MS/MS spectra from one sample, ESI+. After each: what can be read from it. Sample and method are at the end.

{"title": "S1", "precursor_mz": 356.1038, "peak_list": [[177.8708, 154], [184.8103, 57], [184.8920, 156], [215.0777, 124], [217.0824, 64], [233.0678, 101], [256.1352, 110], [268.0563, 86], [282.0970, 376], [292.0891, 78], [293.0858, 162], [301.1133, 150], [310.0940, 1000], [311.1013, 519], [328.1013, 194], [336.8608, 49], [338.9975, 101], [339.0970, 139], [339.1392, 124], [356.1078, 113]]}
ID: Ion formula probably C21H14N3O3+. This scan alone may not settle the call. Much of the strong signal is not assigned to this ion. Elutes at 5.8 min.

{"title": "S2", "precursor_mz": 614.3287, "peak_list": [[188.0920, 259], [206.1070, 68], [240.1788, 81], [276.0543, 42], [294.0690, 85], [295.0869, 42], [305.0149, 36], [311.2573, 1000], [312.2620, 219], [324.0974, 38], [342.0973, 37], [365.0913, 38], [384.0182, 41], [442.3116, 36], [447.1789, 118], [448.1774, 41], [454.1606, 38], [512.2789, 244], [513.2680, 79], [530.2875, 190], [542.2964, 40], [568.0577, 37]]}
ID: Ion formula probably C27H53NO12P+. This ion alone may not settle the call. (p = 0.54). Elutes at 5.9 min.
Fragment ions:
- 530.2875 C26H45NO8P+ (CH8O4 lost)
- 512.2789 C26H43NO7P+
- 311.2573 C19H35O3+
- 188.0920 C8H14NO4+

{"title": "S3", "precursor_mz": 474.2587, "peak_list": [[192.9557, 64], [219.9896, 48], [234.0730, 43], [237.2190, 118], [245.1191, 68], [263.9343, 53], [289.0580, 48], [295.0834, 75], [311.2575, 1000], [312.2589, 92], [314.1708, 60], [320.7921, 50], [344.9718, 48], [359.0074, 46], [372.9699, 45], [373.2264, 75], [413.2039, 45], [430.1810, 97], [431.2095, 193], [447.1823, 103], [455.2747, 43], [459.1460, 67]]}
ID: Probably LPE 16:1, C21H42NO7P, as [M+Na]+. (p = 0.75). Elutes at 6.0 min.
Fragment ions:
- 311.2575 C19H35O3+
- 237.2190 C14H30NaO+

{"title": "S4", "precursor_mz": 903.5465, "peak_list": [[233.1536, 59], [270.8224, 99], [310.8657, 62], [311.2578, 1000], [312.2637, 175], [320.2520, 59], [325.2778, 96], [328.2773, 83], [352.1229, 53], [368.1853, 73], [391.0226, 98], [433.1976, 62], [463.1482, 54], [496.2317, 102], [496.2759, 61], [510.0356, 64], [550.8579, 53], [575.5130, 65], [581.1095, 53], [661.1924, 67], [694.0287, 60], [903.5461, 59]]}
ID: A weak lead: LPE 16:1, C21H42NO7P, [2M+H]+. This ion alone may not settle the call. (p = 0.51). Elutes at 6.0 min.
Fragment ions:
- 903.5461 precursor
- 368.1853 C22H26NO4+
- 311.2578 C19H35O3+
- 233.1536 C15H21O2+

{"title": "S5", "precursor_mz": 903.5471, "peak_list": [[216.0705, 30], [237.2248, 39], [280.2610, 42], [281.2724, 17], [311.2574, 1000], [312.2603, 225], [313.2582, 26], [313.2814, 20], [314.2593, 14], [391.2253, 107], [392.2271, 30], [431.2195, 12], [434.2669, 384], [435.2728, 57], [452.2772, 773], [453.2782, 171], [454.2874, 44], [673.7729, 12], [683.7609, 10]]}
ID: Ion formula probably C42H85N2O14P2+. Class: Glycerophospholipids. (p = 0.82). Elutes at 6.1 min.
Fragment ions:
- 311.2574 C19H35O3+

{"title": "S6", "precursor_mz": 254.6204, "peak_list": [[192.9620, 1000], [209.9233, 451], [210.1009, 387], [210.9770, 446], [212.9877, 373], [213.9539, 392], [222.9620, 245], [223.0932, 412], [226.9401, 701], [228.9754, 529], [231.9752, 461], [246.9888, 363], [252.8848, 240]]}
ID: Likely inorganic or metal-containing ion. (p = 0.65). Elutes at 6.1 min.

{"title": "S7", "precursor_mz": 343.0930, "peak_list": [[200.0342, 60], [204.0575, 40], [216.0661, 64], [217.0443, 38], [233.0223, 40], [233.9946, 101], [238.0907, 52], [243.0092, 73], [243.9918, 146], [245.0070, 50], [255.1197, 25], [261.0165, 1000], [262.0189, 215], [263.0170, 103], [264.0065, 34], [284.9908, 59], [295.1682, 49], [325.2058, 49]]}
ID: Tentative formulas, best first: C12H20N2NaO6S+ (score 0.11, explains 64%). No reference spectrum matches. Elutes at 6.2 min.

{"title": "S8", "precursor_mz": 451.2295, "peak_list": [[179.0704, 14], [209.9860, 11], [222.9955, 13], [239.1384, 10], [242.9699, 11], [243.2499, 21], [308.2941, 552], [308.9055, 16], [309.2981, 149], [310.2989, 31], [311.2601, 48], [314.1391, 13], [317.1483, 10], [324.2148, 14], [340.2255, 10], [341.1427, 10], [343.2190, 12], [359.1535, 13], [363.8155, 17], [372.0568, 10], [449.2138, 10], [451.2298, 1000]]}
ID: Ion formula probably C22H36NaO8+. This ion alone may not settle the call. Elutes at 6.3 min.

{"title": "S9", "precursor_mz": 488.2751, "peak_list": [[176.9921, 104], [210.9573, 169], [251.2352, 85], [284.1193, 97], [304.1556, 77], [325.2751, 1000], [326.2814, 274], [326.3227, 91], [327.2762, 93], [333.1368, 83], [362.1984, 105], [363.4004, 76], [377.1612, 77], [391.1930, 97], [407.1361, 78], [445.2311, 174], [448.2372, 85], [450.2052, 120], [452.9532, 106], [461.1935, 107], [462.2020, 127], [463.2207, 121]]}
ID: Likely formula C22H44NO7P ([M+Na]+, ion C22H44NNaO7P+). Class: Glycerophospholipids. This scan alone may not settle the call. (p = 0.91). Elutes at 6.3 min.
Fragment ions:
- 445.2311 C20H39NaO7P+ (C2H5N lost)
- 251.2352 C15H32NaO+
- 176.9921 C3H7NaO5P+

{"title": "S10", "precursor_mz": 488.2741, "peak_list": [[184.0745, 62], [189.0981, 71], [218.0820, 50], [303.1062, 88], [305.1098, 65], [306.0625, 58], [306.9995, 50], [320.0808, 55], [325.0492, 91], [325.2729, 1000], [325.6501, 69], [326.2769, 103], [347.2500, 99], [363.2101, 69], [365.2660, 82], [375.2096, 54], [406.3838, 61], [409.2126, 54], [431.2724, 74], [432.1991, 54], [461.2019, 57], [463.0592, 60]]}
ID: Ion formula probably C22H44NNaO7P+. Class: Glycerophospholipids. (p = 0.60). Elutes at 6.3 min.
Fragment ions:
- 365.2660 C20H38NaO4+
- 325.2729 C20H37O3+
- 218.0820 C12H12NO3+

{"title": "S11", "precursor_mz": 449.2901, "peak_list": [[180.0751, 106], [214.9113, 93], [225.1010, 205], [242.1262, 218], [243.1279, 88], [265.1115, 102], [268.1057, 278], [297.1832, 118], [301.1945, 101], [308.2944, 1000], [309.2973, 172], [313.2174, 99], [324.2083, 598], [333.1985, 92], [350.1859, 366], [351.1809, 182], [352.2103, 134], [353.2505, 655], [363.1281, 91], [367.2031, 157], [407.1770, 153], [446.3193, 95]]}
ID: Composition C27H37N4O2+; not identified further. This scan alone may not settle the call. Elutes at 6.3 min.

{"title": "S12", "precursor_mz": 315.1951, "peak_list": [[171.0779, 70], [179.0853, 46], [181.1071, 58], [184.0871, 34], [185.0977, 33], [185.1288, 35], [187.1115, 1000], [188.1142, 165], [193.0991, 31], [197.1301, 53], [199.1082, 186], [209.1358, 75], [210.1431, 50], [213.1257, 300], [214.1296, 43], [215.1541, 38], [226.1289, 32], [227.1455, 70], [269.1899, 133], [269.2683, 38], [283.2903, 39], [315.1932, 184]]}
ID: Likely formula C20H26O3 ([M+H]+, ion C20H27O3+). This scan alone may not settle the call. (p = 0.81). Elutes at 6.3 min.
Fragment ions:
- 315.1932 precursor
- 269.1899 C19H25O+ (CH2O2 lost)
- 187.1115 C13H15O+
Chance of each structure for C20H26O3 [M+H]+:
- CC(C)c1ccc2c(c1)C(=O)CC1C(C)(C(=O)O)CCCC21C 36%
- 12-Oxograndiflorenic acid, C=C1CC23CCC4C(C)(C(=O)O)CCCC4(C)C2=CC(=O)C1C3 3%
- none of these 61%

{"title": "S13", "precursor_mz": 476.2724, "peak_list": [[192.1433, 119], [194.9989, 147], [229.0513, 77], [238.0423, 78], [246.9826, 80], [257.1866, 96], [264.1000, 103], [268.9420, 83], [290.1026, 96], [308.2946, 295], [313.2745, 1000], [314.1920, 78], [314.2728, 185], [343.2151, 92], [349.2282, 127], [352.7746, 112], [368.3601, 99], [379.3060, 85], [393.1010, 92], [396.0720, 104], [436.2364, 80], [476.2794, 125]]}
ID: A weak lead: LPE 16:0, C21H44NO7P, [M+Na]+. This scan alone may not settle the call. (p = 0.58). Elutes at 6.4 min.
Fragment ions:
- 476.2794 precursor
- 313.2745 C19H37O3+
- 308.2946 C20H38NO+
- 264.1000 C10H19NO5P+

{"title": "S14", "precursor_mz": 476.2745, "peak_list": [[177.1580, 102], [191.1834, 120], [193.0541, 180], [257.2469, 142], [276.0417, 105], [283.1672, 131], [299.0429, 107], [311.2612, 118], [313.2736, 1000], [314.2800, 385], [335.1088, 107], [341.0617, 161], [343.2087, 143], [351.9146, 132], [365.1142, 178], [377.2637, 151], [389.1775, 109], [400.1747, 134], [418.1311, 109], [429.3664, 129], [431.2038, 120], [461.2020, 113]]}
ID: A weak lead: LPE 16:0, C21H44NO7P, [M+Na]+. Elutes at 6.4 min.

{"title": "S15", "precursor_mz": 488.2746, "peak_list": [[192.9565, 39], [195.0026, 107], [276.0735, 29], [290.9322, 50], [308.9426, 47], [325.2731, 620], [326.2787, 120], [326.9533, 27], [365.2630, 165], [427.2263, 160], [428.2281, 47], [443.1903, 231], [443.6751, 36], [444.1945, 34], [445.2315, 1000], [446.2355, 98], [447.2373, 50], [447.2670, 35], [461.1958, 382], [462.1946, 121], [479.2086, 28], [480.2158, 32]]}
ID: Probably LPE 17:1, C22H44NO7P, as [M+Na]+. This scan alone may not settle the call. (p = 0.75). Elutes at 6.4 min.
Fragment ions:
- 445.2315 C20H39NaO7P+ (C2H5N lost)
- 325.2731 C20H37O3+
- 195.0026 C3H9NaO6P+

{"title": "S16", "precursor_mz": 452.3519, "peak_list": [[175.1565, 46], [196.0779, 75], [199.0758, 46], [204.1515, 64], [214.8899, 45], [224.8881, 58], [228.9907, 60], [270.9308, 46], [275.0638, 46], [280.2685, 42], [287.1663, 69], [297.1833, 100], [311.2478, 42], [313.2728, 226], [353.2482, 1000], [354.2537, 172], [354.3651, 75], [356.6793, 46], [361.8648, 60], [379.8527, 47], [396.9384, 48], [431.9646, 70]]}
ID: Ion formula probably C30H46NO2+. (p = 0.60). Elutes at 6.4 min.
Fragment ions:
- 353.2482 C24H33O2+ (C6H13N lost)
- 297.1833 C20H25O2+
- 199.0758 C13H11O2+

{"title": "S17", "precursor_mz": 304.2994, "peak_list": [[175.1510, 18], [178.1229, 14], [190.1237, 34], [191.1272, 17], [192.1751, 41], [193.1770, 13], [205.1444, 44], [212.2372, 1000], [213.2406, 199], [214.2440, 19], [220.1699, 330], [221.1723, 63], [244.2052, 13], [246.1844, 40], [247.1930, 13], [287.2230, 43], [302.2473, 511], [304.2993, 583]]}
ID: [M]+ of C21H38N; probably Benzododecinium, CCCCCCCCCCCC[N+](C)(C)Cc1ccccc1 or a near isomer. Elutes at 6.5 min.

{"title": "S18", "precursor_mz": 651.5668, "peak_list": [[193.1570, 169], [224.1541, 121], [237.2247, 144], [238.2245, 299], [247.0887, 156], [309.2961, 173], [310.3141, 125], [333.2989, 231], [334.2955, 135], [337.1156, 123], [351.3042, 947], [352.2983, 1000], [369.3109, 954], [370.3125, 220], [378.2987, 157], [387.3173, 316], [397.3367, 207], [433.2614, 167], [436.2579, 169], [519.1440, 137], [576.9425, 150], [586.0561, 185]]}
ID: Ion formula probably C39H75N2O5+. Elutes at 6.6 min.

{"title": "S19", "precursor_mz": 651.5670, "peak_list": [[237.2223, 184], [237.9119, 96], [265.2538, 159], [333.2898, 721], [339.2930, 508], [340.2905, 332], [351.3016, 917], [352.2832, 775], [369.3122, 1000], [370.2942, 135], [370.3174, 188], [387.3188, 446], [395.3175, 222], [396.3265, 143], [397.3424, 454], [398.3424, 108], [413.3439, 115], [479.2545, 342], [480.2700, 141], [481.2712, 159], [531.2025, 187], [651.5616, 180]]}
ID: Likely formula C39H74N2O5 ([M+H]+, ion C39H75N2O5+). Class: Carboxylic acids and derivatives. This scan alone may not settle the call. (p = 0.88). Elutes at 6.9 min.
Fragment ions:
- 651.5616 precursor
- 397.3424 C23H45N2O3+
- 370.2942 C21H40NO4+
- 369.3122 C21H41N2O3+
- 352.2832 C21H38NO3+
- 351.3016 C21H39N2O2+
- 339.2930 C24H37N+•
- 333.2898 C21H37N2O+
Chance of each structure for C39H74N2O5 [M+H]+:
- CCCCCCCCC=CCCCCCCCC(=O)OC(CCCCCCCCCCCCC)CC(=O)NC(CCCN)C(=O)O (in silico) 7%
- CCCCCCCCC=CCCCCCCCC(=O)OC(CCCCCCCC)CCCCCCC(=O)NC(CCCN)C(=O)O 6%
- none of these 87%

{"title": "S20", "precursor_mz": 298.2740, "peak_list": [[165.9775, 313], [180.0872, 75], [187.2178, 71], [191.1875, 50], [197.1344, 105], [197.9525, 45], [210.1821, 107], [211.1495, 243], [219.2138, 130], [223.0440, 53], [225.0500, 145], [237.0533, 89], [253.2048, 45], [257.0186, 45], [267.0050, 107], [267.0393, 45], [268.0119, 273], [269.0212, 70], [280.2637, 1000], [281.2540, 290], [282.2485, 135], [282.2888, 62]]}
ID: Composition C18H36NO2+; not identified further. Much of the strong signal is not assigned to this ion. Elutes at 6.9 min.

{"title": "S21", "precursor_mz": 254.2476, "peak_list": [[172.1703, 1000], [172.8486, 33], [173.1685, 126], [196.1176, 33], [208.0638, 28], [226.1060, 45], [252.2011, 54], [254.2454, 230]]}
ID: Composition C16H32NO+; not identified further. This scan alone may not settle the call. (p = 0.96). Elutes at 7.0 min.
Fragment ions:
- 254.2454 precursor
- 172.1703 C10H22NO+ (C6H10 lost)
Chance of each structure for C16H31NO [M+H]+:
- N-cyclohexyldecanamide, CCCCCCCCCC(=O)NC1CCCCC1 18%
- none of these 82%

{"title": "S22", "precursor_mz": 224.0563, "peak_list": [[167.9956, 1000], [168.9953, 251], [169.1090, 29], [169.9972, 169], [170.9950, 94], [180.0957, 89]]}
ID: Composition C11H14NS2+; not identified further. This scan alone may not settle the call. Much of the strong signal is not assigned to this ion. Elutes at 7.0 min.

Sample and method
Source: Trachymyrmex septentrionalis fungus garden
Acquired on: maXis
Sample metadata: extract: dichloromethane/methanol; method: C18 reversed phase, ESI, maXis Q-TOF; material: fungus garden
Study: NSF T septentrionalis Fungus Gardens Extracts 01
